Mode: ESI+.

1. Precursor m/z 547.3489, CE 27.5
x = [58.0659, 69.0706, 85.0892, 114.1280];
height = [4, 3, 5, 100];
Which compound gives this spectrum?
Low-mass fragments fit 114.1280 C7H16N+. Formula candidates: C29H47N4O6+ 0.11. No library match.

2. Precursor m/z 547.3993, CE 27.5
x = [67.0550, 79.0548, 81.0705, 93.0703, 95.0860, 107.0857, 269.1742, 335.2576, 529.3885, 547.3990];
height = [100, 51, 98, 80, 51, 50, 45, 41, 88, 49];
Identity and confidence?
Ion formula probably C33H55O6+.
Annotated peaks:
  67.0550 = C5H7+
  79.0548 = C6H7+
  81.0705 = C6H9+
  93.0703 = C7H9+
  95.0860 = C7H11+
  107.0857 = C8H11+
  269.1742 = C15H25O4+
  335.2576 = C21H35O3+
  529.3885 = C33H53O5+ loss of H2O
  547.3990 = C33H55O6+ (precursor)

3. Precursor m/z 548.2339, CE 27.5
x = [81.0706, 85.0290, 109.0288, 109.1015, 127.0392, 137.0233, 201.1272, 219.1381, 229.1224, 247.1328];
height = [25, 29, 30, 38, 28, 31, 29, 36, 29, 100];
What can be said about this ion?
Ion formula probably C24H38NO13+.
Annotated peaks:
  81.0706 = C6H9+
  85.0290 = C4H5O2+
  109.0288 = C6H5O2+
  109.1015 = C8H13+
  127.0392 = C6H7O3+
  137.0233 = C7H5O3+
  201.1272 = C14H17O+
  219.1381 = C14H19O2+
  229.1224 = C15H17O2+
  247.1328 = C15H19O3+
